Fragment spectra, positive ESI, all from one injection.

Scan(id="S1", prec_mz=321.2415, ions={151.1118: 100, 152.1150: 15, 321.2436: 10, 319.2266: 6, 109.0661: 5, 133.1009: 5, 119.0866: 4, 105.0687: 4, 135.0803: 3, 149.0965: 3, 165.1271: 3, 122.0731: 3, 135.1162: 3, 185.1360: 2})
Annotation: Likely formula C20H32O3 ([M+H]+, ion C20H33O3+). Confidence 0.85. Elutes at 6.8 min.
Peak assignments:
  109.0661 C7H9O+
  133.1009 C10H13+
  151.1118 C10H15O+
  321.2436 C20H33O3+ precursor
Possible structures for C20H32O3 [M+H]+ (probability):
  11-(3,4-dimethyl-5-propylfuran-2-yl)undec-10-enoic acid, CCCc1oc(C=CCCCCCCCCC(=O)O)c(C)c1C: 57%
  not listed: 43%

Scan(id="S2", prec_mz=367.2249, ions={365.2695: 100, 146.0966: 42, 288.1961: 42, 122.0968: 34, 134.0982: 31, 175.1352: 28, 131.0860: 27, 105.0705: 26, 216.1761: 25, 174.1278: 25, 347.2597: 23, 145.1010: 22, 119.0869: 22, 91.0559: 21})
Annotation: Best ion formula, uncertain: C22H32NaO3+. This scan alone may not settle the call. Much of the strong signal is not assigned to this ion. Elutes at 6.9 min.

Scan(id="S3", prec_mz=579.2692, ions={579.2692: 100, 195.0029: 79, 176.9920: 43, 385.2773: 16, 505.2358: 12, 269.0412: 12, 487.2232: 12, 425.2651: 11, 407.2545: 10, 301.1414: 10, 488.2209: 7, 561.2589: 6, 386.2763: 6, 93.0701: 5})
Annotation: Probably LPG 22:6, C28H45O9P, as [M+Na]+. Confidence 0.71. Elutes at 7.2 min.
Peak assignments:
  93.0701 C7H9+
  176.9920 C3H7NaO5P+
  195.0029 C3H9NaO6P+
  269.0412 C6H15NaO8P+
  487.2232 C25H37NaO6P+ loss of C3H8O3
  505.2358 C27H38O7P+ loss of CH7NaO2
  561.2589 C28H43NaO8P+ loss of H2O
  579.2692 C28H45NaO9P+ precursor

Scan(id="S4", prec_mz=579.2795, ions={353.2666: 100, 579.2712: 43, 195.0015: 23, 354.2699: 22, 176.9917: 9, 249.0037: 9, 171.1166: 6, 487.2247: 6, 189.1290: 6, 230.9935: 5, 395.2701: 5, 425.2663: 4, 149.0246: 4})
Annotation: Tentatively the lipid SQMG 16:0 (C25H48O11S, [M+Na]+). Another ion of the same compound would help confirm this. Confidence 0.57. Elutes at 7.3 min.
Peak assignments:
  171.1166 C13H15+
  353.2666 C19H38NaO4+

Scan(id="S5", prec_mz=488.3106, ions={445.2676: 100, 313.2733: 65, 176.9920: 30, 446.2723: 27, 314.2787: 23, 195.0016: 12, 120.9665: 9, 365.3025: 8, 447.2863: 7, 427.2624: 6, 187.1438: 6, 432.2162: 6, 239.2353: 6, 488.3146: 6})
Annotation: The ion is C23H48NNaO6P+. This scan alone may not settle the call. Elutes at 7.3 min.

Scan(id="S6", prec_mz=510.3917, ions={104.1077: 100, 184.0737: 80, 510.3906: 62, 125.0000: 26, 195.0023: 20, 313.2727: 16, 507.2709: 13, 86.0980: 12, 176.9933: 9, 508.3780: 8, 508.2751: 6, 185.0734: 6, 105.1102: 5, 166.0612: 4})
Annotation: Probably LPC O-18:0, C26H56NO6P, as [M+H]+. Confidence 0.75. Elutes at 7.5 min.
Peak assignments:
  104.1077 C5H14NO+
  125.0000 C2H6O4P+
  184.0737 C5H15NO4P+
  510.3906 C26H57NO6P+ precursor

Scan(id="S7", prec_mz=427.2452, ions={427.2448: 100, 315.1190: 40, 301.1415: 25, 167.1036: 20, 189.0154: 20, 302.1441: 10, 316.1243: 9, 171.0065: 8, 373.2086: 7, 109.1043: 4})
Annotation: Best ion formula, uncertain: C24H36NaO5+. This scan alone may not settle the call. Elutes at 8.0 min.

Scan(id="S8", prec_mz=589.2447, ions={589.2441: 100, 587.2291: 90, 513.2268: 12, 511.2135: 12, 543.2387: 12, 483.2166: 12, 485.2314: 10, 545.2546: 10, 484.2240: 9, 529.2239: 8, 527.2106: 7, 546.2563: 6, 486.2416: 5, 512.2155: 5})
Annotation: Best ion formula, uncertain: C35H33N4O5+. Elutes at 8.6 min.

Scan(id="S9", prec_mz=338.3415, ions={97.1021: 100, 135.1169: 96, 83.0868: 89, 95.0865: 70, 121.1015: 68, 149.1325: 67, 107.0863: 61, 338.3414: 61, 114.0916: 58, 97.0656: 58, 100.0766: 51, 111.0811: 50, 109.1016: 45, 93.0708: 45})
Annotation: Likely formula C22H43NO ([M+H]+, ion C22H44NO+). Likely class: Fatty Acyls. Confidence 0.97. Elutes at 9.5 min.
Peak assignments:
  93.0708 C7H9+
  95.0865 C7H11+
  97.0656 C6H9O+
  97.1021 C7H13+
  100.0766 C5H10NO+
  107.0863 C8H11+
  109.1016 C8H13+
  111.0811 C7H11O+
  114.0916 C6H12NO+
  121.1015 C9H13+
  135.1169 C10H15+
  149.1325 C11H17+
  338.3414 C22H44NO+ precursor

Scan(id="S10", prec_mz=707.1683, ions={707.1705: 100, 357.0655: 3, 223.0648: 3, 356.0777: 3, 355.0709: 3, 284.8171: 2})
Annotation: Reads as siloxane background ion. This scan alone may not settle the call. Confidence 0.93. Elutes at 9.7 min.

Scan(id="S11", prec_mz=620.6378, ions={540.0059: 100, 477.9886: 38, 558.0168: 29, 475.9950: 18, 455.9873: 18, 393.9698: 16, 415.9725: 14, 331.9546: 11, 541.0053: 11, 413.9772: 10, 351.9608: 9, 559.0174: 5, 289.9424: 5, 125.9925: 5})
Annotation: Reads as inorganic or metal-containing ion. This scan alone may not settle the call. Confidence 0.55. Elutes at 9.8 min.

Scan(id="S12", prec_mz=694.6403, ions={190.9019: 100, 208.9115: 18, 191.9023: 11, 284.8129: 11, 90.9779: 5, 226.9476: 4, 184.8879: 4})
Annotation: Reads as inorganic or metal-containing ion. Confidence 0.80. Elutes at 10.1 min.

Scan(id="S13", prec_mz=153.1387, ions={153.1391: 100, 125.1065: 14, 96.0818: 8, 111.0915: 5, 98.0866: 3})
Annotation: The ion is C9H17N2+. This scan alone may not settle the call. Elutes at 10.2 min.

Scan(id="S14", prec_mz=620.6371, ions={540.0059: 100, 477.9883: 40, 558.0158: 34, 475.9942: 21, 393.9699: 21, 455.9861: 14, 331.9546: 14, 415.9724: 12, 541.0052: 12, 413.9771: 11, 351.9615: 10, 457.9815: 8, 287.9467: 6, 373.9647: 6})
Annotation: Reads as inorganic or metal-containing ion. This scan alone may not settle the call. Confidence 0.61. Elutes at 10.2 min.

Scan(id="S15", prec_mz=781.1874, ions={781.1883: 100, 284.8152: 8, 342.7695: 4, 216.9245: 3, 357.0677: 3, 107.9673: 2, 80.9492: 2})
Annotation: Reads as siloxane background ion. This scan alone may not settle the call. Confidence 0.93. Elutes at 10.2 min.

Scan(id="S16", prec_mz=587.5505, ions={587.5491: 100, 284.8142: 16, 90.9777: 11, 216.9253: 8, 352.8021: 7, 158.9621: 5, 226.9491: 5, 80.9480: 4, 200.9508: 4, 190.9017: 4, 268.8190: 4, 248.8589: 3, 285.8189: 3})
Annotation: Reads as inorganic or metal-containing ion. Confidence 0.80. Elutes at 10.5 min.

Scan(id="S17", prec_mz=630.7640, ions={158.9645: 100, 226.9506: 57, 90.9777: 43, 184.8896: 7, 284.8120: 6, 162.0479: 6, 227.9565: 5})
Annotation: Reads as inorganic or metal-containing ion. Confidence 0.80. Elutes at 10.6 min.

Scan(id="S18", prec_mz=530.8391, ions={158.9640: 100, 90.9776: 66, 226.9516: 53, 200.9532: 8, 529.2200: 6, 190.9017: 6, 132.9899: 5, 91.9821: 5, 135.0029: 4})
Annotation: Reads as salt cluster ion (C5H9O12Cl2Na7K+). Confidence 0.85. Elutes at 10.7 min.

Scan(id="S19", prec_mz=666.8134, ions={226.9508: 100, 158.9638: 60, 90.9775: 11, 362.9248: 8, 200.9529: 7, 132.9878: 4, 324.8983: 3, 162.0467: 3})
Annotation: Reads as inorganic or metal-containing ion. Confidence 0.80. Elutes at 11.0 min.

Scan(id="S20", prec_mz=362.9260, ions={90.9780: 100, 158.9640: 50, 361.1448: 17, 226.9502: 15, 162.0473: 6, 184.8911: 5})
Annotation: Reads as inorganic or metal-containing ion. Confidence 0.80. Elutes at 11.0 min.

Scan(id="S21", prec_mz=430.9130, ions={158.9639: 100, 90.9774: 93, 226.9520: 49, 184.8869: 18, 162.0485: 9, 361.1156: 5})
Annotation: Reads as salt cluster ion (C6H6O12Na7+). Confidence 0.84. Elutes at 11.0 min.

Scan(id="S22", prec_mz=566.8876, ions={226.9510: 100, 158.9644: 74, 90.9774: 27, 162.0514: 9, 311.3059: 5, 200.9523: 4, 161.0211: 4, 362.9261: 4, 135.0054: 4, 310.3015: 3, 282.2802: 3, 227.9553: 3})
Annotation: Reads as inorganic or metal-containing ion. Confidence 0.80. Elutes at 11.1 min.

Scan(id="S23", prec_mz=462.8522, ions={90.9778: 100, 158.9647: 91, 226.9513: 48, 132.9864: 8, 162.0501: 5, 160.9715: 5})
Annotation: Reads as salt cluster ion (C4H8O10Cl2Na6K+). Confidence 0.87. Elutes at 11.2 min.

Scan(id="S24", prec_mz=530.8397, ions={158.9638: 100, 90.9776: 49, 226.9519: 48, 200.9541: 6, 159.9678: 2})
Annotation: Reads as salt cluster ion (C5H9O12Cl2Na7K+). Confidence 0.85. Elutes at 11.3 min.

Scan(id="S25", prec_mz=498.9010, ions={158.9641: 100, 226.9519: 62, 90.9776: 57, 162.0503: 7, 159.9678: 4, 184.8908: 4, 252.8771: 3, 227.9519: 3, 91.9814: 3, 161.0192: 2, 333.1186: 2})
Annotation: Reads as salt cluster ion (C7H3O10F6Na6+). Confidence 0.96. Elutes at 11.3 min.

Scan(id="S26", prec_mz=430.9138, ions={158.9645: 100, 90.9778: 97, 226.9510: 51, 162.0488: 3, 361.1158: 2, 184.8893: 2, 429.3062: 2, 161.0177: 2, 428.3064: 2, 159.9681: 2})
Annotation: Reads as salt cluster ion (C6H6O12Na7+). Confidence 0.84. Elutes at 11.4 min.

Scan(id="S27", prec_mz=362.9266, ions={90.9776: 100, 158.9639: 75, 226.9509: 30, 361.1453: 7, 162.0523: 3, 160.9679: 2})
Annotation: Reads as inorganic or metal-containing ion. Confidence 0.80. Elutes at 11.4 min.

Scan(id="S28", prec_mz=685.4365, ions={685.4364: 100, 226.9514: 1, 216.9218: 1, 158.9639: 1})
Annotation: The ion is C42H63NaO4P+. Another ion of the same compound would help confirm this. Elutes at 11.5 min.

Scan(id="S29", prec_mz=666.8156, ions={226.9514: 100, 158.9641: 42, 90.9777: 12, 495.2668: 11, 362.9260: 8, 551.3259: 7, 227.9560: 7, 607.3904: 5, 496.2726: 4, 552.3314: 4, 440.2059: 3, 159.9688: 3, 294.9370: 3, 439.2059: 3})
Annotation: Reads as inorganic or metal-containing ion. Confidence 0.80. Elutes at 11.5 min.

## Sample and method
Species: Kyphosus hawaiiensis
MS platform: maXis
Preparation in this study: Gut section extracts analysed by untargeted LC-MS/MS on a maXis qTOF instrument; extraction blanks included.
Sample metadata: treatment: wild diet; material: gut (foregut or midgut); setting: wild-caught
Project: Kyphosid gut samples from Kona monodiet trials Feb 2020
Keywords: fish, seaweed, digestion, metabolomics
MassIVE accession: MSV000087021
